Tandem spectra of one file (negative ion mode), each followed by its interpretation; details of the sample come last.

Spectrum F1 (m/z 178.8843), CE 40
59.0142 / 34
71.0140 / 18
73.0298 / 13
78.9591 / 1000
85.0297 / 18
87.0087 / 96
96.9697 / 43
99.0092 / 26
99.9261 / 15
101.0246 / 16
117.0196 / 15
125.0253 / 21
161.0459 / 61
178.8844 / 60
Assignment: Not annotated. The spectrum may be mixed. RT = 347 s

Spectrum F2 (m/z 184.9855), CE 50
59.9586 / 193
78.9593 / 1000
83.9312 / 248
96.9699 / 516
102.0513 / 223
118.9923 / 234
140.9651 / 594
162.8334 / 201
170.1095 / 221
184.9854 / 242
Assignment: Ion C3H6O7P-, likely [M-H]- of C3H7O7P; structure open. Some main peaks are unassigned, so the spectrum may be mixed. RT = 340 s

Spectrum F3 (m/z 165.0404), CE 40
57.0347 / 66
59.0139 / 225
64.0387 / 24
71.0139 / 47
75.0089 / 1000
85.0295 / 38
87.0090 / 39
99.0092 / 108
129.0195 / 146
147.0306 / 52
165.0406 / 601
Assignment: Likely Xylonic acid, O=C(O)C(O)C(O)C(O)CO (C5H10O6, [M-H]-). Likely class: Organooxygen compounds. RT = 341 s.
Peak assignments: 57.0347: C3H5O- | 59.0139: C2H3O2- acetate or sugar cross-ring ion | 71.0139: C3H3O2- | 75.0089: C2H3O3- | 99.0092: C4H3O3- | 129.0195: C5H5O4- | 147.0306: C5H7O5- | 165.0406: C5H9O6- (precursor)
Chance of each structure for C5H10O6 [M-H]-: Xylonic acid, O=C(O)C(O)C(O)C(O)CO (0.77) | other (0.23)

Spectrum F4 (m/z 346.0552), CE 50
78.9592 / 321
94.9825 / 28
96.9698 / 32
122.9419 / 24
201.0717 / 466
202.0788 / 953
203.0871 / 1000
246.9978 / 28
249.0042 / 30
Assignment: Best ion formula, uncertain: C10H13N5O7P-. Some main peaks are unassigned, so the spectrum may be mixed. The spectrum may be mixed. RT = 341 s

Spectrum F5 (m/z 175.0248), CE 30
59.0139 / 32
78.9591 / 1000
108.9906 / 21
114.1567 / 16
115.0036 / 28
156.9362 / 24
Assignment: The ion is C6H7O6-. Some main peaks are unassigned, so the spectrum may be mixed. The spectrum may be mixed. RT = 340 s

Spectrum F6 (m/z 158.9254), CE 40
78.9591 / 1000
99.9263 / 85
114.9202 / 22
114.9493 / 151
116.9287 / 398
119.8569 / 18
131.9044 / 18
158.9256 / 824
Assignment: Likely inorganic or metal-containing ion. RT = 342 s

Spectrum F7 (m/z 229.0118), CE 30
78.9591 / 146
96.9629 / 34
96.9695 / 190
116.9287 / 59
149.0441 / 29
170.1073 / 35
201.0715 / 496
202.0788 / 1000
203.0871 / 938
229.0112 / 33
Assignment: Ion C5H10O8P-, likely [M-H]- of C5H11O8P; structure open. Some main peaks are unassigned, so the spectrum may be mixed. RT = 344 s

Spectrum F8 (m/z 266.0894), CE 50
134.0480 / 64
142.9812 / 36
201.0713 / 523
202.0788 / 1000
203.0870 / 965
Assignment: Best ion formula, uncertain: C10H12N5O4-. Some main peaks are unassigned, so the spectrum may be mixed. RT = 346 s

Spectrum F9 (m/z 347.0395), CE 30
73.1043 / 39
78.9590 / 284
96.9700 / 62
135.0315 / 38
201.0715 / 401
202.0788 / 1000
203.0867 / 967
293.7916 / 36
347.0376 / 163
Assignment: The ion is C10H12N4O8P-. This scan alone may not settle the call. Some main peaks are unassigned, so the spectrum may be mixed. RT = 338 s

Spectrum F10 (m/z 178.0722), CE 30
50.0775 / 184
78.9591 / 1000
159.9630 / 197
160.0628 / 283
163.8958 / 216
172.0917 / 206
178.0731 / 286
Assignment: The ion is C6H12NO5-. This scan alone may not settle the call. Some main peaks are unassigned, so the spectrum may be mixed. RT = 346 s

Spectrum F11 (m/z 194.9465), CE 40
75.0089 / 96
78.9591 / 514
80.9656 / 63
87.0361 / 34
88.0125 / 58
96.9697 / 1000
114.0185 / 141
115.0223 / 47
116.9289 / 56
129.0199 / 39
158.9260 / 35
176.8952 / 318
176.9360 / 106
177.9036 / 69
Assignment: Likely inorganic or metal-containing ion. The spectrum may be mixed. RT = 343 s

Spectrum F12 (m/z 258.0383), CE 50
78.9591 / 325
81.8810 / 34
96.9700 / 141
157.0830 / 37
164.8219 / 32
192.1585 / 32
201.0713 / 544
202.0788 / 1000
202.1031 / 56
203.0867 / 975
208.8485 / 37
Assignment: Ion C6H13NO8P-, likely [M-H]- of C6H14NO8P; structure open. Some main peaks are unassigned, so the spectrum may be mixed. RT = 345 s

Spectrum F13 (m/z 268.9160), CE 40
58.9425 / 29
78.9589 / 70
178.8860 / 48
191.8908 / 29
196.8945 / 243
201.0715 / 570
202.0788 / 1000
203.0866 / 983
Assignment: Likely inorganic or metal-containing ion. RT = 343 s

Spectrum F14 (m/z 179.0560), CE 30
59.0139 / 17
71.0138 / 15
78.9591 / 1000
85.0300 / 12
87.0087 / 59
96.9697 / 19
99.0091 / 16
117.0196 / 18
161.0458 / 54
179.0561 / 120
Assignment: Best ion formula, uncertain: C6H11O6-. Some main peaks are unassigned, so the spectrum may be mixed. The spectrum may be mixed. RT = 341 s

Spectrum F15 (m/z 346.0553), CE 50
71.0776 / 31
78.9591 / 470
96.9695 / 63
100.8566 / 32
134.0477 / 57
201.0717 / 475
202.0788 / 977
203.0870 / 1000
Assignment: Best ion formula, uncertain: C10H13N5O7P-. Some main peaks are unassigned, so the spectrum may be mixed. RT = 335 s

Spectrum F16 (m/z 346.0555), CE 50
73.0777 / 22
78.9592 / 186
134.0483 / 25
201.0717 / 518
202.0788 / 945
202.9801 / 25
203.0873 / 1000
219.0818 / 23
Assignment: Best ion formula, uncertain: C10H13N5O7P-. Some main peaks are unassigned, so the spectrum may be mixed. RT = 348 s

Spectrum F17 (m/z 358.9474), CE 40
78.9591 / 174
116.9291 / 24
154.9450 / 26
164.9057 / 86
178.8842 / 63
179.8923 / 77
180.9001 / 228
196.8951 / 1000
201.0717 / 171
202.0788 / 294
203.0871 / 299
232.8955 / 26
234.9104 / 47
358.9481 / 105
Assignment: Likely inorganic or metal-containing ion. RT = 342 s

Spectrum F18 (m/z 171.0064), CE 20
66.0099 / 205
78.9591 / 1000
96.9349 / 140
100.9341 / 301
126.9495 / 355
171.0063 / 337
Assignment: The ion is C3H8O6P-. Possibly formed in the source. The spectrum may be mixed. RT = 344 s

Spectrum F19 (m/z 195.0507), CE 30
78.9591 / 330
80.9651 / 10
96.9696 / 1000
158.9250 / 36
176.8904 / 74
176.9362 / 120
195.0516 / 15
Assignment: Best ion formula, uncertain: C6H11O7-. Some main peaks are unassigned, so the spectrum may be mixed. The spectrum may be mixed. RT = 339 s

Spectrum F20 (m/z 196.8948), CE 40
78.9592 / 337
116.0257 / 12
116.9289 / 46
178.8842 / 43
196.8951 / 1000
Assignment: Likely inorganic or metal-containing ion. RT = 342 s

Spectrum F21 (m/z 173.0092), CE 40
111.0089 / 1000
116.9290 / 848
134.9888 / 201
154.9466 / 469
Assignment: The ion is C6H5O6-. Some main peaks are unassigned, so the spectrum may be mixed. RT = 338 s

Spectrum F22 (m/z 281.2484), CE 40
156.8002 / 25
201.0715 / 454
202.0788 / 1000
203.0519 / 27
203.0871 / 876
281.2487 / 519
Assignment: The ion is C18H33O2-. Some main peaks are unassigned, so the spectrum may be mixed. RT = 340 s

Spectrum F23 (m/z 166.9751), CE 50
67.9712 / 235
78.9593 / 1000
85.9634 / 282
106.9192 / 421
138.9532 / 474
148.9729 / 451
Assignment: Best ion formula, uncertain: C3H4O6P-. Some main peaks are unassigned, so the spectrum may be mixed. The spectrum may be mixed. RT = 339 s

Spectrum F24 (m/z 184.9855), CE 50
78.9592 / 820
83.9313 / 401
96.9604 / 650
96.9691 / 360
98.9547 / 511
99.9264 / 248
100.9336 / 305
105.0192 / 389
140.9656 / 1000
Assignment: Ion C3H6O7P-, likely [M-H]- of C3H7O7P; structure open. Some main peaks are unassigned, so the spectrum may be mixed. The spectrum may be mixed. RT = 346 s

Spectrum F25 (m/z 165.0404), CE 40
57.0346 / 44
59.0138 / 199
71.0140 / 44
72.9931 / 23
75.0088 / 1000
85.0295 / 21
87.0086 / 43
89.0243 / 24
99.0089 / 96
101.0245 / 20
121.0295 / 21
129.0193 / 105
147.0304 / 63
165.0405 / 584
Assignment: Likely Xylonic acid, O=C(O)C(O)C(O)C(O)CO (C5H10O6, [M-H]-). Likely class: Organooxygen compounds. RT = 346 s.
Peak assignments: 57.0346: C3H5O- | 59.0138: C2H3O2- acetate or sugar cross-ring ion | 71.0140: C3H3O2- | 75.0088: C2H3O3- | 87.0086: C3H3O3- | 99.0089: C4H3O3- | 129.0193: C5H5O4- | 147.0304: C5H7O5- | 165.0405: C5H9O6- (precursor)
Chance of each structure for C5H10O6 [M-H]-: Xylonic acid, O=C(O)C(O)C(O)C(O)CO (0.78) | other (0.22)

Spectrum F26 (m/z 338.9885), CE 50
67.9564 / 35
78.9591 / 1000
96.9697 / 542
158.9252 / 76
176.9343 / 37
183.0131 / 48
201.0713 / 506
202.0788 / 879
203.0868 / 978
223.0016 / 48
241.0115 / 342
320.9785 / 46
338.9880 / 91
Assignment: Best ion formula, uncertain: C6H13O12P2-. Some main peaks are unassigned, so the spectrum may be mixed. RT = 340 s

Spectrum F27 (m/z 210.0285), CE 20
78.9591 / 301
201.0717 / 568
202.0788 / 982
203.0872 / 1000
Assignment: The ion is C4H9N3O5P-. Some main peaks are unassigned, so the spectrum may be mixed. RT = 345 s

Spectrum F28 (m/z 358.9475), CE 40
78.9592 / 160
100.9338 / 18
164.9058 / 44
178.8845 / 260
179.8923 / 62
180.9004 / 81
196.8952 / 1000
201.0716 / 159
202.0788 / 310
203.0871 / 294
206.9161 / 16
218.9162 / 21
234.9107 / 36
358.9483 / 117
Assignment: Likely inorganic or metal-containing ion. RT = 347 s

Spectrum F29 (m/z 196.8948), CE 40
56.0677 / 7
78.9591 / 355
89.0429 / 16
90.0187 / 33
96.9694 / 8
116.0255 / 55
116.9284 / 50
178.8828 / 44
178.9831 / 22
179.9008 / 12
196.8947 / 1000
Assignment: Likely inorganic or metal-containing ion. RT = 347 s

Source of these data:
MS platform: Thermo Orbitrap Exploris 120
Preparation in this study: Colon (25 mg) homogenised in cold 80% methanol, dried, reconstituted; HILIC ( Premier ZHILIC) on Orbitrap Exploris 120, negative ESI, m/z 70-1050, pooled QC runs.
Sample metadata: run type: pooled QC; chromatography: HILIC; Premier ZHILIC column (2.1 × 100 mm, 1.7 μm); material: Colon
Project: In Vivo Metabolic Flux Analysis of Glycolysis and the Pentose Phosphate Pathway Using U-¹³C-Glucose Stable Isotope Tracing
